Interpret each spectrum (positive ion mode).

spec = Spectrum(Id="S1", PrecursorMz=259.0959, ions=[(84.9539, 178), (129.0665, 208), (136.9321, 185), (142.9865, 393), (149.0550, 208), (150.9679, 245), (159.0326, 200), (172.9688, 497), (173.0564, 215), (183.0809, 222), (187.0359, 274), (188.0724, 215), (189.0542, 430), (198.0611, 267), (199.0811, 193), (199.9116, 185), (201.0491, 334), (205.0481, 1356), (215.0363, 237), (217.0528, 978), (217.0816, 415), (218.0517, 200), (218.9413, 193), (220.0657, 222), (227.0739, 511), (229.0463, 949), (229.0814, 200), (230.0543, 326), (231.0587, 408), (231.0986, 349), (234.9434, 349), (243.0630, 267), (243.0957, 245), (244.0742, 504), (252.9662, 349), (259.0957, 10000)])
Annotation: Ion formula C15H15O4+; adduct and structure open. It comes off at 57 s.

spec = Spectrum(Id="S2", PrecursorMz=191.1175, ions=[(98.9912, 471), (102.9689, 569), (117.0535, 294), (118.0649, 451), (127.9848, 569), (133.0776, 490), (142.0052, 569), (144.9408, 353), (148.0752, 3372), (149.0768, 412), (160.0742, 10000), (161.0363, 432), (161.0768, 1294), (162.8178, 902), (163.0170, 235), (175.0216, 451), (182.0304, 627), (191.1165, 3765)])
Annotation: Ion formula C11H15N2O+; adduct and structure open. This scan alone may not settle the call. It comes off at 55 s.

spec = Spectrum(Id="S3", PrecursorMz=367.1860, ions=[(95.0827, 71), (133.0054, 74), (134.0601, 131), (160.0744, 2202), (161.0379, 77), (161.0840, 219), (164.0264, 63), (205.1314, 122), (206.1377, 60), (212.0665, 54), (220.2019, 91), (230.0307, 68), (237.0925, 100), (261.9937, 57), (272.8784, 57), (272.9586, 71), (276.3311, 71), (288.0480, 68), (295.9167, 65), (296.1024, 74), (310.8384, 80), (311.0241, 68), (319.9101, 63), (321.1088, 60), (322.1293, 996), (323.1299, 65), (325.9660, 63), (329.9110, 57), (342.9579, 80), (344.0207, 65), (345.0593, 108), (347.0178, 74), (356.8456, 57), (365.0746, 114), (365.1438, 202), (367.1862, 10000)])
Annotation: Best ion formula, uncertain: C18H27N2O6+. This scan alone may not settle the call. It comes off at 53 s.

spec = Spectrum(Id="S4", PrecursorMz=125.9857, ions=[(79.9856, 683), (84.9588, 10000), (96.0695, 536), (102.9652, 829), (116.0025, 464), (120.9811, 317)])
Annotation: Likely calcium adduct ion: CaC3H4NO2+. It comes off at 60 s.

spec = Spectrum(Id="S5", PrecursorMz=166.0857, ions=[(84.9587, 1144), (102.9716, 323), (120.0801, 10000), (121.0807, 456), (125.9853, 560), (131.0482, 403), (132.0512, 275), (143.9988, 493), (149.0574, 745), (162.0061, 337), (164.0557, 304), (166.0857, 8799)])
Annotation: C9H11NO2, seen as [M+H]+; assigned to Phenylalanine, NC(Cc1ccccc1)C(=O)O. This scan alone may not settle the call. It comes off at 51 s.
Chance of each structure for C9H11NO2 [M+H]+: 91% Phenylalanine, NC(Cc1ccccc1)C(=O)O; 9% none of these

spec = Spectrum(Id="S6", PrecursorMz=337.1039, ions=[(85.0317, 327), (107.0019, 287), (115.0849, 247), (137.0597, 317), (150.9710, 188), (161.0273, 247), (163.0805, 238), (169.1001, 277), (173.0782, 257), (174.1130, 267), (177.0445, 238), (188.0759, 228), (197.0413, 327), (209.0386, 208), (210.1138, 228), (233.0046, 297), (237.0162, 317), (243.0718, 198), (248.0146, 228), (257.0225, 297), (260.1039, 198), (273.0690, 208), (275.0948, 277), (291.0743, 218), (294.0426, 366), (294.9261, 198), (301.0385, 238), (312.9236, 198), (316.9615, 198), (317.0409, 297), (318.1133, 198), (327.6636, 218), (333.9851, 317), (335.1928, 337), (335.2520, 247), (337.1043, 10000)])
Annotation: Ion formula C18H18NaO5+; adduct and structure open. Another ion of the same compound would help confirm this. It comes off at 67 s.

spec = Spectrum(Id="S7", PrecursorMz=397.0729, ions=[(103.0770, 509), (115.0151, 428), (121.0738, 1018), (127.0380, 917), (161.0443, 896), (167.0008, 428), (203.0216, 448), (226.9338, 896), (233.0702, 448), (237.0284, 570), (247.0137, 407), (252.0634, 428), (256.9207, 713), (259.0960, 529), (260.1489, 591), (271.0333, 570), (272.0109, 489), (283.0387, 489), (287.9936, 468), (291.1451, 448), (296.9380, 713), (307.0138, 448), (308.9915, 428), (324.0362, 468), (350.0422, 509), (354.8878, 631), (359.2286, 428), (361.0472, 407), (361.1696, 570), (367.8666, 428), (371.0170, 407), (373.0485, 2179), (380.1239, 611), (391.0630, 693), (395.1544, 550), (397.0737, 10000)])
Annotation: Best ion formula, uncertain: C15H18NaO11+. This scan alone may not settle the call. It comes off at 68 s.

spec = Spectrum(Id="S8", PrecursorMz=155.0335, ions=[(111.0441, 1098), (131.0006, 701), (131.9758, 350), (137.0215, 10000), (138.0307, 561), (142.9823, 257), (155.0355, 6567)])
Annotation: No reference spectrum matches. No confident formula. Mass differences fit CO2 to 111.0441. Fragments with one fitting formula: 111.0441 C6H7O2+. It comes off at 70 s.

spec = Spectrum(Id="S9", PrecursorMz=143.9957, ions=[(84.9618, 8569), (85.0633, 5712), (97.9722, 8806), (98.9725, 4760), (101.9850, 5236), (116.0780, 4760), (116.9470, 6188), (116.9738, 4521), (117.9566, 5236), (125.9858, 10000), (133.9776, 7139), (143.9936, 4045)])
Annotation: Likely inorganic or metal-containing ion. It comes off at 66 s.

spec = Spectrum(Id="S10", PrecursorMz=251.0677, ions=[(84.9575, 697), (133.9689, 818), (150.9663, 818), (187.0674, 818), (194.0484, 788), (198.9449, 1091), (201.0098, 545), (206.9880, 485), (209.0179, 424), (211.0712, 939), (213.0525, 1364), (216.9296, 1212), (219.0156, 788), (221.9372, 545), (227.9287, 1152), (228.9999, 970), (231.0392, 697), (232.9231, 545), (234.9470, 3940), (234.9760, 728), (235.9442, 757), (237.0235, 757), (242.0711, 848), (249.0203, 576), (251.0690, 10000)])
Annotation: Ion formula C14H12NaO3+; adduct and structure open. Another ion of the same compound would help confirm this. It comes off at 60 s.

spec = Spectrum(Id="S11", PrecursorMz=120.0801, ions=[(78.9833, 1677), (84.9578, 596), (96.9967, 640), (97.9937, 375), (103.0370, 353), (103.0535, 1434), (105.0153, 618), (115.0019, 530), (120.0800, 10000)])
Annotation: Best ion formula, uncertain: C8H10N+. This scan alone may not settle the call. It comes off at 50 s.

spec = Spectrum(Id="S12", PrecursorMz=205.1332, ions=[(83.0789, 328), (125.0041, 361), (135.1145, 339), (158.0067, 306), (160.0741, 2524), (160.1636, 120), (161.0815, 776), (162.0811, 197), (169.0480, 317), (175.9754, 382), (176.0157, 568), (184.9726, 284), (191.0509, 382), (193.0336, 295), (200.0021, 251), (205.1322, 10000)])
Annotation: Ion formula C12H17N2O+; adduct and structure open. This scan alone may not settle the call. It comes off at 63 s.

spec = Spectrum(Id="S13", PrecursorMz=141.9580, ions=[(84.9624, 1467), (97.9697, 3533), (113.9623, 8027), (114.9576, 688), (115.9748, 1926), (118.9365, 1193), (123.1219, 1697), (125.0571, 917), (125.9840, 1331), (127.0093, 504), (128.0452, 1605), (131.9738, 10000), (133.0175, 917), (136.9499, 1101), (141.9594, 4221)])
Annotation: Likely inorganic or metal-containing ion. It comes off at 54 s.

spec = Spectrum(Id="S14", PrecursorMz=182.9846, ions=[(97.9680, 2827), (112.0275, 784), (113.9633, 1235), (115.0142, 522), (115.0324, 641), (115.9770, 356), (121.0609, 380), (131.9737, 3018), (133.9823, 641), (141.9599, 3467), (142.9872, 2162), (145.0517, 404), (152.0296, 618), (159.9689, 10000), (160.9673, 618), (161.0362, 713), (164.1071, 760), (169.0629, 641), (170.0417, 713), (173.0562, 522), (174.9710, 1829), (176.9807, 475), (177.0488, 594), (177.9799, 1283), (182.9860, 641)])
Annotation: Likely inorganic or metal-containing ion. It comes off at 69 s.

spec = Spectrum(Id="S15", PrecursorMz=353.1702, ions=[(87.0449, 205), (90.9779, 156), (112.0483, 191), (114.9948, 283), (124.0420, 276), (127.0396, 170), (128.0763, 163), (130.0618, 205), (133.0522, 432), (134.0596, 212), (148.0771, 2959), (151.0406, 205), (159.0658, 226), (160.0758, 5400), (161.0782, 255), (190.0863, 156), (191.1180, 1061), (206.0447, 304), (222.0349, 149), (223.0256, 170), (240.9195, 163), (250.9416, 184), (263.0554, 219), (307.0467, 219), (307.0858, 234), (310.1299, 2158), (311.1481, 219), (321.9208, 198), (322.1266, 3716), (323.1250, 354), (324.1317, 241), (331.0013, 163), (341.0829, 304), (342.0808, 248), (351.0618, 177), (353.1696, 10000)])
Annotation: Tentatively CNCCc1c[nH]c2ccc(OC3OC(CO)C(O)C(O)C3O)cc12 or a related isomer (C17H24N2O6, [M+H]+). It comes off at 47 s.
Chance of each structure for C17H24N2O6 [M+H]+: 60% CNCCc1c[nH]c2ccc(OC3OC(CO)C(O)C(O)C3O)cc12; 3% CNCCc1c[nH]c2cc(OC3OC(CO)C(O)C(O)C3O)ccc12 (in silico); 37% none of these

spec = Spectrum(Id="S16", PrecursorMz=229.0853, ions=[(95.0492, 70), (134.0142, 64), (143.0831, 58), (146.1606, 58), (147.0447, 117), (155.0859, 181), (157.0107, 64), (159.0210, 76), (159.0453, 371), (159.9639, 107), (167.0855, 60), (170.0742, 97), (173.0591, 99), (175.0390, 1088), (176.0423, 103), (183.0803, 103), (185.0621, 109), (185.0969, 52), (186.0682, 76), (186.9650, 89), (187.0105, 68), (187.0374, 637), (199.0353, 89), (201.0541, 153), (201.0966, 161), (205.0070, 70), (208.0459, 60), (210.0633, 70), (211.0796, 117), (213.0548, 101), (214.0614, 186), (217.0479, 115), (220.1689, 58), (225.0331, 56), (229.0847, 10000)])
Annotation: Likely formula C14H12O3 ([M+H]+, ion C14H13O3+). This scan alone may not settle the call. It comes off at 57 s.
Chance of each structure for C14H12O3 [M+H]+: 8% Seselin, CC1(C)C=Cc2c(ccc3ccc(=O)oc23)O1; 7% angenomalin, C=C(C)C1Cc2c(ccc3ccc(=O)oc23)O1; 85% none of these

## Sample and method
Sample origin: Citrus sinensis
Instrument: maXis 4G
Preparation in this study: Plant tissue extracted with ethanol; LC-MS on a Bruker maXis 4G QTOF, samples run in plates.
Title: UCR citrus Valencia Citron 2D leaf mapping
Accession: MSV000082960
